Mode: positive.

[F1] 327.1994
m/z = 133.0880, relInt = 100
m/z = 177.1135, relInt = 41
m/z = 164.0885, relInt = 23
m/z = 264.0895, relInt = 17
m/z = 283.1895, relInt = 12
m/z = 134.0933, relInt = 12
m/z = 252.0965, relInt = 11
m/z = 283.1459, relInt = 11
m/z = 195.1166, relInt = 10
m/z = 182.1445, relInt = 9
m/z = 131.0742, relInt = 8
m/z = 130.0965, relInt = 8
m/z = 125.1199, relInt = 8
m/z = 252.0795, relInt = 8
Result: Tentative composition C14H31O8+. This scan alone may not settle the call. Much of the strong signal is not assigned to this ion. Retention 2.5 min.

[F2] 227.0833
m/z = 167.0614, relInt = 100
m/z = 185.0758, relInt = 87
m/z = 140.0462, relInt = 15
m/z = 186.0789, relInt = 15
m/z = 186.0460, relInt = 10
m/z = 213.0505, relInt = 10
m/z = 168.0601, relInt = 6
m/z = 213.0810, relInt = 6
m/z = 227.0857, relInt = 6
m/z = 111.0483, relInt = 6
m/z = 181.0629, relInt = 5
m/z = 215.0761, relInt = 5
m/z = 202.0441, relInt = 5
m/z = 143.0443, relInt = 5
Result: The ion is C13H11N2O2+. This scan alone may not settle the call. Retention 3.4 min.

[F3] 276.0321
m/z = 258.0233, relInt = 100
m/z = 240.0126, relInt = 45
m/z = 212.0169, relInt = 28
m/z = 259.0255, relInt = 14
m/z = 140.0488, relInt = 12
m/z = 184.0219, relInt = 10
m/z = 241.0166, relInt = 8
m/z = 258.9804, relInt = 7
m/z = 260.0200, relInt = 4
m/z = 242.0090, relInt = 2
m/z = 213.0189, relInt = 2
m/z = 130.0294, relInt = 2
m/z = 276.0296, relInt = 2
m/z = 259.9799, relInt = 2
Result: Neutral losses: CH2O2 + H2O to 212.0169. Candidate ion formulas, none certain: C13H10NO4S+ (77% of fragment height). Top candidate: [M+H]+ of C13H9NO4S. Assuming C13H10NO4S+: fragment formulas: 258.0233 C13H8NO3S+, 184.0219 C11H6NS+, 140.0488 C10H6N+. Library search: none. Retention 3.7 min.

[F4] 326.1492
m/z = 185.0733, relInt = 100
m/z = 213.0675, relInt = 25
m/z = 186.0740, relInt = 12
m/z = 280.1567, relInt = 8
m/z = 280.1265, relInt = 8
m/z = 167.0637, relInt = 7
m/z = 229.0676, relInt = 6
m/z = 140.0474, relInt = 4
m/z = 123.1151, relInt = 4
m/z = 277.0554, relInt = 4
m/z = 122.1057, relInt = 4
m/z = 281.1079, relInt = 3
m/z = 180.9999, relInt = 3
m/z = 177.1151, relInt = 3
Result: Likely formula C18H19N3O3 ([M+H]+, ion C18H20N3O3+). Much of the strong signal is not assigned to this ion. Retention 4.6 min.

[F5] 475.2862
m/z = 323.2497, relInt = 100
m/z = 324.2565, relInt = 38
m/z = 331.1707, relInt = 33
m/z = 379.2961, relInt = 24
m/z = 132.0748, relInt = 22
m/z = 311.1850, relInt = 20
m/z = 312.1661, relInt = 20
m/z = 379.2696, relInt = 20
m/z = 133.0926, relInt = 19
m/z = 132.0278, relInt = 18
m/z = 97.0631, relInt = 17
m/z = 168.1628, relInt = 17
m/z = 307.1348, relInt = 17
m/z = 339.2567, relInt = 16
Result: Formula: undetermined. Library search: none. Retention 5.2 min.

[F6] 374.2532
m/z = 130.0496, relInt = 100, ion = C5H8NO3+
m/z = 148.0587, relInt = 66, ion = C5H10NO4+
m/z = 102.0548, relInt = 37, ion = C4H8NO2+
m/z = 97.0995, relInt = 17
m/z = 144.0660, relInt = 15, ion = C6H10NO3+
m/z = 162.0780, relInt = 9
m/z = 149.0663, relInt = 8
m/z = 268.2706, relInt = 7
m/z = 109.1006, relInt = 7, ion = C8H13+
m/z = 121.1027, relInt = 6
m/z = 311.2364, relInt = 6
m/z = 338.2358, relInt = 6
m/z = 131.0494, relInt = 5, ion = C9H7O+
m/z = 357.2416, relInt = 5
Result: Likely formula C19H35NO6 ([M+H]+, ion C19H36NO6+). Retention 5.4 min.

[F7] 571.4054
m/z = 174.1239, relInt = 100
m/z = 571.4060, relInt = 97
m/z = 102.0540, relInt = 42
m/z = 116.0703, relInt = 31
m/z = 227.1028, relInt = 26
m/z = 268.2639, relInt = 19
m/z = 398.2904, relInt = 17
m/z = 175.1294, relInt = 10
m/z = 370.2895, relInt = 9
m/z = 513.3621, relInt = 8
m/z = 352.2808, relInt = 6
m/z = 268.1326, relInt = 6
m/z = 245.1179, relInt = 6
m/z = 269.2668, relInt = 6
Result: By mass alone: 116.0703 C5H10NO2+, 102.0540 C4H8NO2+. Formula: undetermined. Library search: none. Retention 5.5 min.

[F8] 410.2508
m/z = 410.2498, relInt = 100, ion = C20H37NNaO6+ precursor
m/z = 170.0406, relInt = 16, ion = C5H9NNaO4+
m/z = 152.0314, relInt = 13, ion = C5H7NNaO3+
m/z = 281.2047, relInt = 8
m/z = 202.0429, relInt = 7
m/z = 212.0497, relInt = 5
m/z = 124.0367, relInt = 5, ion = C4H7NNaO2+
m/z = 392.2365, relInt = 4, ion = C20H35NNaO5+ loss of H2O
m/z = 131.0542, relInt = 3
m/z = 194.0447, relInt = 3
m/z = 364.2434, relInt = 2, ion = C19H35NNaO4+ loss of CH2O2
m/z = 181.0763, relInt = 2
m/z = 325.2493, relInt = 2
m/z = 176.0186, relInt = 2, ion = C5H6NO6+
Result: Likely formula C20H37NO6 ([M+Na]+, ion C20H37NNaO6+). Retention 5.7 min.
Chance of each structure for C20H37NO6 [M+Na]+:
- CCCCCCCCCCCCC(O)CC(=O)NC(CCC(=O)O)C(=O)O (in silico), p=0.21
- none of these, p=0.79

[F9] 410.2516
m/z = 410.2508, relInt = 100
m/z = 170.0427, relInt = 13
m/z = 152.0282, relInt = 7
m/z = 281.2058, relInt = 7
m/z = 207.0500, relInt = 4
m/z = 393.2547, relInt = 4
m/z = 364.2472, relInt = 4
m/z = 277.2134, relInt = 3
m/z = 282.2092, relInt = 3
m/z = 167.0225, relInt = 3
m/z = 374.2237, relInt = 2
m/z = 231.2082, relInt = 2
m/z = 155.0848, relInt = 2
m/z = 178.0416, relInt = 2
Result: Tentative composition C20H37NNaO6+. Retention 5.7 min.

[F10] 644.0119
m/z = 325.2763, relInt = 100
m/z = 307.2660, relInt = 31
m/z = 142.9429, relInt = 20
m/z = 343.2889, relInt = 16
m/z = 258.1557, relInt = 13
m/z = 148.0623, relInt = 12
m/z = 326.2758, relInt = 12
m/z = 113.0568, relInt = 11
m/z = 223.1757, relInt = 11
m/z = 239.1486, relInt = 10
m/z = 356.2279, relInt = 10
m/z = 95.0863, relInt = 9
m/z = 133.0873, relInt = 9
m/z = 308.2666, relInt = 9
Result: By mass alone: 95.0863 C7H11+. Formula: undetermined. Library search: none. Retention 5.7 min.

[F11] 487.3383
m/z = 102.0556, relInt = 100, ion = C4H8NO2+
m/z = 226.2196, relInt = 38
m/z = 197.1303, relInt = 15
m/z = 209.1918, relInt = 11
m/z = 191.1812, relInt = 10
m/z = 328.2605, relInt = 10
m/z = 132.1024, relInt = 9, ion = C6H14NO2+
m/z = 243.1394, relInt = 8, ion = C16H19O2+
m/z = 227.2231, relInt = 8
m/z = 310.2483, relInt = 7
m/z = 135.1167, relInt = 6, ion = C10H15+
m/z = 103.0590, relInt = 5
m/z = 198.1381, relInt = 4
m/z = 356.2593, relInt = 4
Result: Tentative composition C25H47N2O7+. Retention 5.9 min.
Chance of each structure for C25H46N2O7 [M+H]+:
- Gageotetrin A, CCC(C)CCCCCCCC(O)CC(=O)NC(CCC(=O)O)C(=O)NC(CC(C)C)C(=O)O, p=0.22
- O=C(O)CCCCCCCCCCCCCCCCC(=O)NC(CCC(=O)NCCO)C(=O)O, p=0.05
- none of these, p=0.73

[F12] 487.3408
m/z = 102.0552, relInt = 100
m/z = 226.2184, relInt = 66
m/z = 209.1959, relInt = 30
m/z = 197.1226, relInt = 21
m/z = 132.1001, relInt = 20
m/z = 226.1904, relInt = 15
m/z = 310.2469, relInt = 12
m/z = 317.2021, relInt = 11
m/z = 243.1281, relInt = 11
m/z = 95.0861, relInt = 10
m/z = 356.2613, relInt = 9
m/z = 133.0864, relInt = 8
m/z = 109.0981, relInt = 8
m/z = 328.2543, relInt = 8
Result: By mass alone: 102.0552 C4H8NO2+, 95.0861 C7H11+. Formula: undetermined. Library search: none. Retention 5.9 min.

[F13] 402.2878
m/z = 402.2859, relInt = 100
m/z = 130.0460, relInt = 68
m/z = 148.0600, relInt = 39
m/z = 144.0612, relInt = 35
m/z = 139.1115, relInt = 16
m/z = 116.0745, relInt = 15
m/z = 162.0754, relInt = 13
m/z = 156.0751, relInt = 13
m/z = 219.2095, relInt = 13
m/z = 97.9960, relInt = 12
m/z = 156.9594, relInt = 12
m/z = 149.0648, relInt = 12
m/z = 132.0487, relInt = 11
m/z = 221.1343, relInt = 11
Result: The ion is C21H40NO6+. This scan alone may not settle the call. Retention 6.0 min.

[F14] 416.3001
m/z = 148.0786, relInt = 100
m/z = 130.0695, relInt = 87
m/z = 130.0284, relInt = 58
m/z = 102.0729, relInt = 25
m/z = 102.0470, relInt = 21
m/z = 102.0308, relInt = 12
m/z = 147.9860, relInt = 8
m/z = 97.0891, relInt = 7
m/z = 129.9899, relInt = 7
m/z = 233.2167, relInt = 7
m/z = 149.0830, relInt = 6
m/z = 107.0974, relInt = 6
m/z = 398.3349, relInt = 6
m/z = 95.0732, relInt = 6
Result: Tentative composition C22H42NO6+. This scan alone may not settle the call. Much of the strong signal is not assigned to this ion. Retention 6.2 min.

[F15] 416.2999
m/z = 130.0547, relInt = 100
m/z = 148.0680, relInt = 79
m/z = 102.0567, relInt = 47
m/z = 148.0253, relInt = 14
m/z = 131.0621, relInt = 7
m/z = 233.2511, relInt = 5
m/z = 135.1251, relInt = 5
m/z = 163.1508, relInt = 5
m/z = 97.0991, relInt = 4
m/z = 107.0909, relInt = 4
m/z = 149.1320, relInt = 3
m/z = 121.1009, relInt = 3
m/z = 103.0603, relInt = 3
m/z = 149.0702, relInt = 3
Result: Tentative composition C22H42NO6+. Much of the strong signal is not assigned to this ion. Retention 6.2 min.

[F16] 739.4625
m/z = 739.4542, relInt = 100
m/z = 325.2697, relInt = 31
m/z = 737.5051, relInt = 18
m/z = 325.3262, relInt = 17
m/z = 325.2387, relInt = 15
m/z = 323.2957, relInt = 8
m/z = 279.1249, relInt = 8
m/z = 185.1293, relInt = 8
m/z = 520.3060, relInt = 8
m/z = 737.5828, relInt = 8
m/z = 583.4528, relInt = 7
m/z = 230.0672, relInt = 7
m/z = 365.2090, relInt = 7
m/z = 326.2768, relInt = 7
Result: Formula: undetermined. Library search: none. Retention 6.7 min.

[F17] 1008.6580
m/z = 227.1743, relInt = 100, ion = C12H23N2O2+
m/z = 324.2148, relInt = 92
m/z = 199.1791, relInt = 90, ion = C11H23N2O+
m/z = 201.1222, relInt = 74, ion = C9H17N2O3+
m/z = 342.2225, relInt = 70
m/z = 328.1861, relInt = 61
m/z = 455.3083, relInt = 51
m/z = 441.2685, relInt = 51
m/z = 229.1175, relInt = 39
m/z = 245.1856, relInt = 32, ion = C12H25N2O3+
m/z = 437.2986, relInt = 31
m/z = 685.4423, relInt = 27
m/z = 568.3879, relInt = 22
m/z = 296.2201, relInt = 21
Result: Likely formula C51H89N7O13 ([M+H]+, ion C51H90N7O13+). Class: Peptidomimetics. Retention 7.3 min.
Chance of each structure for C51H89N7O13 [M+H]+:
- Surfactin A, CC(C)CCCCCCCC1CC(=O)NC(CCC(=O)O)C(=O)NC(CC(C)C)C(=O)NC(CC(C)C)C(=O)NC(C(C)C)C(=O)NC(CC(=O)O)C(=O)NC(CC(C)C)C(=O)NC(CC(C)C)C(=O)O1, p=0.10
- CCC(C)CCCCCCC1CC(=O)NC(CCC(=O)O)C(=O)NC(CC(C)C)C(=O)NC(CC(C)C)C(=O)NC(C(C)C)C(=O)NC(CC(=O)O)C(=O)NC(CC(C)C)C(=O)NC(CC(C)C)C(=O)O1, p=0.08
- CCC(C)C1NC(=O)C(CC(C)C)NC(=O)C(CC(=O)O)NC(=O)C(C(C)C)NC(=O)C(CC(C)C)NC(=O)C(CC(C)C)NC(=O)C(CCC(=O)O)NC(=O)CC(CCCCCCCC(C)C)OC1=O, p=0.06
- CCC(C)CCCCCCC1CC(=O)NC(CCC(=O)O)C(=O)NC(CC(C)C)C(=O)NC(CC(C)C)C(=O)NC(C(C)C)C(=O)NC(CC(=O)O)C(=O)NC(CC(C)C)C(=O)NC(C(C)CC)C(=O)O1, p=0.04
- none of these, p=0.72

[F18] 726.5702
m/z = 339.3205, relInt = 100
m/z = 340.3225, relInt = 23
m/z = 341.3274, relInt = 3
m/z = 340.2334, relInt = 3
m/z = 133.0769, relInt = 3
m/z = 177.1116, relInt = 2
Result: Likely formula C38H76O11 ([M+NH4]+, ion C38H80NO11+). Much of the strong signal is not assigned to this ion. Retention 8.7 min.

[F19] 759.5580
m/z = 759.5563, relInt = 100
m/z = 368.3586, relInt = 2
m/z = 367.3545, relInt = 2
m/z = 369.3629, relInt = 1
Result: Tentative composition C40H80NaO11+. Retention 9.1 min.

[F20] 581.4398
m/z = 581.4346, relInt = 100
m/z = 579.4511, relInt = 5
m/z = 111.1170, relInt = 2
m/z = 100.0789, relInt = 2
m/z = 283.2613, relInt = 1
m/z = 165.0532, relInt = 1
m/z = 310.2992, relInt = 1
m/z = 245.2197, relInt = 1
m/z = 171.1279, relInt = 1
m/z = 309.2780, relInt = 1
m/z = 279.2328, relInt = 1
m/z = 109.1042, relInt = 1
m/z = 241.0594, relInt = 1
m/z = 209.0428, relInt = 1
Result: By mass alone: 111.1170 C8H15+. Formula: undetermined. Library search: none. Retention 9.3 min.

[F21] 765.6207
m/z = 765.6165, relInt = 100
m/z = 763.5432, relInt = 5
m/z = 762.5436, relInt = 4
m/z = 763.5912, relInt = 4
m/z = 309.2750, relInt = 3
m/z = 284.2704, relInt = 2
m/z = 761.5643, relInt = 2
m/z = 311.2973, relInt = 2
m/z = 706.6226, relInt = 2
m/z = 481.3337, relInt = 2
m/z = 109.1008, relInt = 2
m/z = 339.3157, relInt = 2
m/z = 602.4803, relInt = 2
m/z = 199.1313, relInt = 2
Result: Tentative composition C44H86NaO8+. Another ion of the same compound would help confirm this. Retention 9.3 min.

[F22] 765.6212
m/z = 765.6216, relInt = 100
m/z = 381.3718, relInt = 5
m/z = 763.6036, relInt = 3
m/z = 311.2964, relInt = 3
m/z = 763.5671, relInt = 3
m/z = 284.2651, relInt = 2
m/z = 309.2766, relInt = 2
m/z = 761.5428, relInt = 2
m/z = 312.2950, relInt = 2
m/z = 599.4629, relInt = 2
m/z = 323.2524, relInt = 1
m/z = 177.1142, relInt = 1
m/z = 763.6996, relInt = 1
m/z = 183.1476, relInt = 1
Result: Tentative composition C44H86NaO8+. Another ion of the same compound would help confirm this. Retention 9.3 min.

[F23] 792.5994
m/z = 792.6013, relInt = 100, ion = C44H83NNaO9+ precursor
m/z = 199.1783, relInt = 3
m/z = 789.5455, relInt = 3
m/z = 223.1321, relInt = 2, ion = C13H19O3+
m/z = 310.2850, relInt = 2
m/z = 311.2844, relInt = 2
m/z = 297.2458, relInt = 2
m/z = 177.0636, relInt = 2
m/z = 790.5193, relInt = 2
m/z = 303.2227, relInt = 2
m/z = 630.5449, relInt = 2
m/z = 306.2690, relInt = 2
m/z = 197.2224, relInt = 2
m/z = 145.1003, relInt = 1, ion = C11H13+
Result: The ion is C44H83NNaO9+. Class: Sphingolipids. Another ion of the same compound would help confirm this. Retention 9.6 min.

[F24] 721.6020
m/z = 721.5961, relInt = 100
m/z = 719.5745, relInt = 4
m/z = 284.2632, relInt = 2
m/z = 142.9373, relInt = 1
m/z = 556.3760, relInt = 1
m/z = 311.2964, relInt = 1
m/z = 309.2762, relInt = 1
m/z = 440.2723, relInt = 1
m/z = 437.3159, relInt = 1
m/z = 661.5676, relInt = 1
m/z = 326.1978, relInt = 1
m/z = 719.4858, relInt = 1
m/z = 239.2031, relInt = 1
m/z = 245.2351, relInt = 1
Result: Tentative composition C44H81O7+. This scan alone may not settle the call. Retention 9.7 min.

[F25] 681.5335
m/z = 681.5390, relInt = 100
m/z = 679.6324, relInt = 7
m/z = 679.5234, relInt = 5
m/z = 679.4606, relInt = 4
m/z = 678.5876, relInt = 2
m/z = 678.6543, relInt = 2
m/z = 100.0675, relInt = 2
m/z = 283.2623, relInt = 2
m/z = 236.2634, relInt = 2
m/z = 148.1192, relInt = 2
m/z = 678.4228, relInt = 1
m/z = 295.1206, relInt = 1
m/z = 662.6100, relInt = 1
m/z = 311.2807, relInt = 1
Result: Formula: undetermined. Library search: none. Retention 10.0 min.

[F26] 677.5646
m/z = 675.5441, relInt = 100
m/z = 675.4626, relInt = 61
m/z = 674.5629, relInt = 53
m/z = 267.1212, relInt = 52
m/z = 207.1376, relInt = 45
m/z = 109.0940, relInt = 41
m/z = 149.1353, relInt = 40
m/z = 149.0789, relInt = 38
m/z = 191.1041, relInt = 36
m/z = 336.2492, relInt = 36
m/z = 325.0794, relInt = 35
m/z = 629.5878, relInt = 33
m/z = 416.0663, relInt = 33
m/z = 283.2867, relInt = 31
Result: Tentative composition C42H77O6+. This scan alone may not settle the call. Retention 10.1 min.

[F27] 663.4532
m/z = 551.3308, relInt = 100, ion = C34H48O4P+
m/z = 495.2688, relInt = 94, ion = C30H40O4P+
m/z = 439.2012, relInt = 58, ion = C26H32O4P+
m/z = 496.2676, relInt = 47
m/z = 552.3293, relInt = 31
m/z = 661.5384, relInt = 28
m/z = 607.3954, relInt = 21
m/z = 379.2755, relInt = 14
m/z = 113.0952, relInt = 13, ion = C7H13O+
m/z = 608.4037, relInt = 12
m/z = 383.1326, relInt = 11
m/z = 255.2216, relInt = 10
m/z = 660.4615, relInt = 10
m/z = 133.1073, relInt = 9
Result: Likely formula C42H63O4P ([M+H]+, ion C42H64O4P+). Class: Organic phosphoric acids and derivatives. Retention 10.3 min.
Chance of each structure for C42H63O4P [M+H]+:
- Tris(2,4-di-tert-butylphenyl)phosphate, CC(C)(C)c1ccc(OP(=O)(Oc2ccc(C(C)(C)C)cc2C(C)(C)C)Oc2ccc(C(C)(C)C)cc2C(C)(C)C)c(C(C)(C)C)c1, p=0.45
- tris(2,6-ditert-butylphenyl) phosphate, CC(C)(C)c1cccc(C(C)(C)C)c1OP(=O)(Oc1c(C(C)(C)C)cccc1C(C)(C)C)Oc1c(C(C)(C)C)cccc1C(C)(C)C, p=0.06
- tris(2,5-ditert-butylphenyl) phosphate, CC(C)(C)c1ccc(C(C)(C)C)c(OP(=O)(Oc2cc(C(C)(C)C)ccc2C(C)(C)C)Oc2cc(C(C)(C)C)ccc2C(C)(C)C)c1, p=0.05
- tris(2,3-ditert-butylphenyl) phosphate, CC(C)(C)c1cccc(OP(=O)(Oc2cccc(C(C)(C)C)c2C(C)(C)C)Oc2cccc(C(C)(C)C)c2C(C)(C)C)c1C(C)(C)C, p=0.05
- none of these, p=0.39

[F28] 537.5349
m/z = 282.2787, relInt = 100, ion = C18H36NO+
m/z = 299.3058, relInt = 18, ion = C18H39N2O+
m/z = 283.2814, relInt = 17
m/z = 281.2945, relInt = 13, ion = C18H37N2+
m/z = 300.3052, relInt = 4
m/z = 254.2437, relInt = 3
m/z = 284.2817, relInt = 1
m/z = 310.3067, relInt = 1
Result: Tentatively N-[2-(hexadecanoylamino)ethyl]hexadecanamide, CCCCCCCCCCCCCCCC(=O)NCCNC(=O)CCCCCCCCCCCCCCC or a related isomer (C34H68N2O2, [M+H]+). Class: Fatty Acyls. Retention 10.4 min.
Chance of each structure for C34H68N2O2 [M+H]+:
- N-[2-(hexadecanoylamino)ethyl]hexadecanamide, CCCCCCCCCCCCCCCC(=O)NCCNC(=O)CCCCCCCCCCCCCCC, p=0.68
- none of these, p=0.32

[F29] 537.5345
m/z = 282.2794, relInt = 100, ion = C18H36NO+
m/z = 283.2810, relInt = 17
m/z = 299.3069, relInt = 13, ion = C18H39N2O+
m/z = 281.2943, relInt = 12, ion = C18H37N2+
m/z = 284.2850, relInt = 3
m/z = 300.3056, relInt = 2
m/z = 254.2475, relInt = 1
Result: Tentatively N-[2-(hexadecanoylamino)ethyl]hexadecanamide, CCCCCCCCCCCCCCCC(=O)NCCNC(=O)CCCCCCCCCCCCCCC or a related isomer (C34H68N2O2, [M+H]+). Retention 10.4 min.
Chance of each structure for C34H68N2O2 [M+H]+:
- N-[2-(hexadecanoylamino)ethyl]hexadecanamide, CCCCCCCCCCCCCCCC(=O)NCCNC(=O)CCCCCCCCCCCCCCC, p=0.68
- none of these, p=0.32

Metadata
Sample origin: Actinomycetes
Study design: Actinomycete strains were extracted with different solvents and profiled by LC-MS/MS to mine peptides and other novel compounds. The design compares extracts of several strains and extraction fractions.
Data set: T ISH SEVEN STRAIN MODELLING
